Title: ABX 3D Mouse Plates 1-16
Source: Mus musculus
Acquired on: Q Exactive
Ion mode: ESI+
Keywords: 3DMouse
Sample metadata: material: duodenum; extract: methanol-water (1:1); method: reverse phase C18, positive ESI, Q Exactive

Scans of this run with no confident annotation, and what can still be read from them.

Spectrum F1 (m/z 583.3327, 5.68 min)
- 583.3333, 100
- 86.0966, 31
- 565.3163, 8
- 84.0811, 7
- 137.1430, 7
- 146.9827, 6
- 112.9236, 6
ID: Small ions: 86.0966 C5H12N+, 84.0811 C5H10N+.

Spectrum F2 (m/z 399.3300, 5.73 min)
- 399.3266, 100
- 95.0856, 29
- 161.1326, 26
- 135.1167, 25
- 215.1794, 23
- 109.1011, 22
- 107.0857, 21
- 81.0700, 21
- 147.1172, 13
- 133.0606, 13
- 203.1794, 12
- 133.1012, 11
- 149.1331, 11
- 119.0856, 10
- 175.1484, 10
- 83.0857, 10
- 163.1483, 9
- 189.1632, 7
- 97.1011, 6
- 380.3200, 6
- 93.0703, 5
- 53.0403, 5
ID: Small ions: 163.1483 C12H19+, 161.1326 C12H17+, 149.1331 C11H17+, 147.1172 C11H15+, 135.1167 C10H15+, 133.1012 C10H13+, 119.0856 C9H11+, 109.1011 C8H13+, 107.0857 C8H11+, 97.1011 C7H13+, 95.0856 C7H11+, 93.0703 C7H9+, 83.0857 C6H11+, 81.0700 C6H9+.

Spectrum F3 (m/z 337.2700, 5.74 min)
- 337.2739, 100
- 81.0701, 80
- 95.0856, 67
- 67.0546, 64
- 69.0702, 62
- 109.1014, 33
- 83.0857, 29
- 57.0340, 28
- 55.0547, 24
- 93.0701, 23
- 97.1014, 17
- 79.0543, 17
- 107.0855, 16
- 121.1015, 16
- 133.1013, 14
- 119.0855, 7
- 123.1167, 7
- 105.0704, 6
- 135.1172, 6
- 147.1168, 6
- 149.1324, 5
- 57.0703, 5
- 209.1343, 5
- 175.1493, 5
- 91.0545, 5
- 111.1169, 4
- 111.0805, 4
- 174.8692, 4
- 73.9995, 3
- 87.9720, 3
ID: Tentative formulas, best first: C16H37N2O5+ 0.12. Small ions: 135.1172 C10H15+, 133.1013 C10H13+, 123.1167 C9H15+, 121.1015 C9H13+, 119.0855 C9H11+, 111.1169 C8H15+, 109.1014 C8H13+, 107.0855 C8H11+, 105.0704 C8H9+, 97.1014 C7H13+, 95.0856 C7H11+, 93.0701 C7H9+, 91.0545 C7H7+, 83.0857 C6H11+, 81.0701 C6H9+, 79.0543 C6H7+, 69.0702 C5H9+, 67.0546 C5H7+, 57.0703 C4H9+, 57.0340 C3H5O+, 55.0547 C4H7+.

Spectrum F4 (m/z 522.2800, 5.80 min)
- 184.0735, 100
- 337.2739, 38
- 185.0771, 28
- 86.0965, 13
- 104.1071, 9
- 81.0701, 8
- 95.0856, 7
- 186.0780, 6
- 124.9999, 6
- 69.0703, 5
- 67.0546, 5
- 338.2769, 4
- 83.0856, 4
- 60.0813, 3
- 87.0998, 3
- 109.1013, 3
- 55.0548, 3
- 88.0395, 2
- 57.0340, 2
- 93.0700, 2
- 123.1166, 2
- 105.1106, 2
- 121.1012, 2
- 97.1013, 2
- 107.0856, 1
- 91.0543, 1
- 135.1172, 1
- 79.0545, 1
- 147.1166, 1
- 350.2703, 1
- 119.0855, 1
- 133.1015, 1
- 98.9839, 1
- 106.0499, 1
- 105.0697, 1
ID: Ion formula probably C22H46NNaO9P+. Another ion of the same compound would help confirm this.
Assigned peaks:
  337.2739 C21H37O3+ loss of CH9NNaO6P
  104.1071 C5H14NO+
  95.0856 C7H11+
  86.0965 C5H12N+
  81.0701 C6H9+
  69.0703 C5H9+
  67.0546 C5H7+

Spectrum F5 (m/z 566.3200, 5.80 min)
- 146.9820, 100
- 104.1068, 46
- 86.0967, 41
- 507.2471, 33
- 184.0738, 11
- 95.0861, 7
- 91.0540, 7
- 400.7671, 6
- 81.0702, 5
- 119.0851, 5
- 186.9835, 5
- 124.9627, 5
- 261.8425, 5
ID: Likely the lipid LPC 20:4 (C28H50NO7P, [M+Na]+).
Assigned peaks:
  507.2471 C25H41NaO7P+ loss of C3H9N
  146.9820 C2H5NaO4P+
  124.9627 CH2O5P+
  119.0851 C9H11+
  104.1068 C5H14NO+
  95.0861 C7H11+
  91.0540 C7H7+
  86.0967 C5H12N+
  81.0702 C6H9+

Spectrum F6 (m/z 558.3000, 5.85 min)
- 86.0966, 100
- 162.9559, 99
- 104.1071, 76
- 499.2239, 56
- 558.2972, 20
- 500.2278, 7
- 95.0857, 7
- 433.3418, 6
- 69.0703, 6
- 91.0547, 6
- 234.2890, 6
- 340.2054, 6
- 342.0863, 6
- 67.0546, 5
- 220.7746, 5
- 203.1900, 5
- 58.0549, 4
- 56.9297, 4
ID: Small ions: 104.1071 C5H14NO+, 95.0857 C7H11+, 91.0547 C7H7+, 86.0966 C5H12N+, 69.0703 C5H9+, 67.0546 C5H7+.

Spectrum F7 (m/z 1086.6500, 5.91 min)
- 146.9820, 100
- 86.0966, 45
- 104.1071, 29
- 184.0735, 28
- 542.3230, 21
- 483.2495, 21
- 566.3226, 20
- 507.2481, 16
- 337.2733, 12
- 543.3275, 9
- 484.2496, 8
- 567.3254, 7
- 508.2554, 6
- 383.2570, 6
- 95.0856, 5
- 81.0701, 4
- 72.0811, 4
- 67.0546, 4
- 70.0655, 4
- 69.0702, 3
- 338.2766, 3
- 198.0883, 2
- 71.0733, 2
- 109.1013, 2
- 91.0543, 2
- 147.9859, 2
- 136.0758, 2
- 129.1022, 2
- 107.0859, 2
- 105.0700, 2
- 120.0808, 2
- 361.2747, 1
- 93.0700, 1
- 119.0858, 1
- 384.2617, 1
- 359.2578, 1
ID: Small ions: 104.1071 C5H14NO+, 95.0856 C7H11+, 86.0966 C5H12N+.

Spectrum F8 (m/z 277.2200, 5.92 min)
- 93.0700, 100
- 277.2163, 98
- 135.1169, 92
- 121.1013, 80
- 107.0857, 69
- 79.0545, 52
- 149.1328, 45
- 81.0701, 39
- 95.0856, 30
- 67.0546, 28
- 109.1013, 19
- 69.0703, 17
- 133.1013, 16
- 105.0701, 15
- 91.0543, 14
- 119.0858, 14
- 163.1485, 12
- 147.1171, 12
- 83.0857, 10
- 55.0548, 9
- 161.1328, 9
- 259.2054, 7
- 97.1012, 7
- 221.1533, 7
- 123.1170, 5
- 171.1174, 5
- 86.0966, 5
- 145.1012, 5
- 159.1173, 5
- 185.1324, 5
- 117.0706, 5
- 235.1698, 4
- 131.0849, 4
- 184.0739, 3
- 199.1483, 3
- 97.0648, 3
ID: Tentative formulas, best first: C15H33O2S+ 0.25. Small ions: 69.0703 C5H9+, 67.0546 C5H7+, 55.0548 C4H7+.

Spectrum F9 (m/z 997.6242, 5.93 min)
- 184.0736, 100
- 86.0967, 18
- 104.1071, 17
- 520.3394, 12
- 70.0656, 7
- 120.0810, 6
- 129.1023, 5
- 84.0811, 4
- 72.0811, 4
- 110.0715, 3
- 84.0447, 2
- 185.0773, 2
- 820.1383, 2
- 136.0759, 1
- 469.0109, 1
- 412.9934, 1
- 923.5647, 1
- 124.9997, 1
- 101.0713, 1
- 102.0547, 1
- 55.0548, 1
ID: Small ions: 129.1023 C6H13N2O+, 120.0810 C8H10N+, 104.1071 C5H14NO+, 86.0967 C5H12N+, 70.0656 C4H8N+.

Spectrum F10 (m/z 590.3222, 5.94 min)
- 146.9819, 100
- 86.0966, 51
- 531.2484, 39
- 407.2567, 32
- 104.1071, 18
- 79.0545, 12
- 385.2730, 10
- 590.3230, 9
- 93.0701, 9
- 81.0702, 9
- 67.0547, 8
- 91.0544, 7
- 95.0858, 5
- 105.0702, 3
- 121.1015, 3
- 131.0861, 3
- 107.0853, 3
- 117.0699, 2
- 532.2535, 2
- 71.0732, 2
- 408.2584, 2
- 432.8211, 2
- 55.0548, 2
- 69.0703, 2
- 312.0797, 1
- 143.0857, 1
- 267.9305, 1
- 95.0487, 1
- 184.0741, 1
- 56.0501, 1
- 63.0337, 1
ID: Tentatively the lipid LPC 22:6 (C30H50NO7P, [M+Na]+).
Assigned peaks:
  590.3230 precursor
  531.2484 C27H41NaO7P+ loss of C3H9N
  146.9819 C2H5NaO4P+
  104.1071 C5H14NO+
  95.0858 C7H11+
  93.0701 C7H9+
  91.0544 C7H7+
  86.0966 C5H12N+
  81.0702 C6H9+
  79.0545 C6H7+
  67.0547 C5H7+

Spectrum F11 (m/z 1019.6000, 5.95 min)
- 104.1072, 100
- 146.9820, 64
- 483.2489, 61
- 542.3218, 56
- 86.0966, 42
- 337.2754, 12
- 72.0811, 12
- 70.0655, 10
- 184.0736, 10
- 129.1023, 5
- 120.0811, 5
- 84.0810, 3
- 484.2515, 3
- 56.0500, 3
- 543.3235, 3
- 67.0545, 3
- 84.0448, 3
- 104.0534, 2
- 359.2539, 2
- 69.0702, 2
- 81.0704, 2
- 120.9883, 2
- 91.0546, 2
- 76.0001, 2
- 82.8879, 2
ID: Small ions: 104.1072 C5H14NO+, 86.0966 C5H12N+, 72.0811 C4H10N+, 70.0655 C4H8N+.

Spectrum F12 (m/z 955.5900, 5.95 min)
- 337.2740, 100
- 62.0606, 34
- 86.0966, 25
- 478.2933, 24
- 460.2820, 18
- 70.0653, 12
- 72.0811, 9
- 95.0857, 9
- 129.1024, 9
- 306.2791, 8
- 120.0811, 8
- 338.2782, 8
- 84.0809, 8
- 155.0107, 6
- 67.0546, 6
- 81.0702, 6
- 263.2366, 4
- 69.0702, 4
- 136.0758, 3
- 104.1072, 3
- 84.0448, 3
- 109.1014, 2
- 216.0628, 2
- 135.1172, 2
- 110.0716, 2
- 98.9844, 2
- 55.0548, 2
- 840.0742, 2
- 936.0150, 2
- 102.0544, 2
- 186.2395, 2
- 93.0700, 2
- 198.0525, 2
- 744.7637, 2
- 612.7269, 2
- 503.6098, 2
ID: Small ions: 129.1024 C6H13N2O+, 120.0811 C8H10N+, 95.0857 C7H11+, 86.0966 C5H12N+, 84.0809 C5H10N+, 81.0702 C6H9+, 72.0811 C4H10N+, 70.0653 C4H8N+, 67.0546 C5H7+, 62.0606 C2H8NO+.

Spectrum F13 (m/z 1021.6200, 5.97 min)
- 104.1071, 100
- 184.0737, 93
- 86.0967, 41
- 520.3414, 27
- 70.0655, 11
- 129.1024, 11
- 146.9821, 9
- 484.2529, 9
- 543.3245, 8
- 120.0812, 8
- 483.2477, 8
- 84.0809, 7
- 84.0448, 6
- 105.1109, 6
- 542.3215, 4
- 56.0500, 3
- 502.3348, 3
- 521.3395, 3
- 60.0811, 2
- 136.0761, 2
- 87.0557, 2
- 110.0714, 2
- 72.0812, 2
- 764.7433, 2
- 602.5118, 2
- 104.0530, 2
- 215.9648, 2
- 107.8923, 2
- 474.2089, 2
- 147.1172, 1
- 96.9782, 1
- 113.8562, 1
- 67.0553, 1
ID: Small ions: 129.1024 C6H13N2O+, 120.0812 C8H10N+, 104.1071 C5H14NO+, 86.0967 C5H12N+, 84.0809 C5H10N+, 84.0448 C4H6NO+, 70.0655 C4H8N+.

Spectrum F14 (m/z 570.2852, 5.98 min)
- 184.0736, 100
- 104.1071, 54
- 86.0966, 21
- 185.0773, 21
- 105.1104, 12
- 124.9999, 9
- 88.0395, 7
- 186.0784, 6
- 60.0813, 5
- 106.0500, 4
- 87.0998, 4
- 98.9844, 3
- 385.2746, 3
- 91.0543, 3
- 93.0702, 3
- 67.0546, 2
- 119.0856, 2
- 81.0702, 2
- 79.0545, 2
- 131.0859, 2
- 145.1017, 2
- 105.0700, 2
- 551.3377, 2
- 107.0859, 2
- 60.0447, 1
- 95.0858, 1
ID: Small ions: 104.1071 C5H14NO+, 88.0395 C3H6NO2+, 86.0966 C5H12N+, 60.0813 C3H10N+.

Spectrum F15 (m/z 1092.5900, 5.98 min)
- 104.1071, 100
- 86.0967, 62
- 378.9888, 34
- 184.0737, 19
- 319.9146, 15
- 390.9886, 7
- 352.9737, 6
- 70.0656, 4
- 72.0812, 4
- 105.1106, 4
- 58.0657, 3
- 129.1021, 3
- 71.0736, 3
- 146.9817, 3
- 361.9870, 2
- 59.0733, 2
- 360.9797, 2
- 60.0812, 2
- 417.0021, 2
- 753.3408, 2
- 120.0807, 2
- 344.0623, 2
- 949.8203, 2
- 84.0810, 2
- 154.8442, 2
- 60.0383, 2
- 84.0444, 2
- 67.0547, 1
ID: Small ions: 104.1071 C5H14NO+, 86.0967 C5H12N+.

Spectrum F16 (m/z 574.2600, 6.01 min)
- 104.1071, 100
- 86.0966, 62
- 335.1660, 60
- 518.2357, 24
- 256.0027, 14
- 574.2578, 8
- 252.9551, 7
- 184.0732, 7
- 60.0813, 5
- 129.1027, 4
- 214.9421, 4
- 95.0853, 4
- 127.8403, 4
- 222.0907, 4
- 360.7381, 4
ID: Small ions: 104.1071 C5H14NO+, 86.0966 C5H12N+.
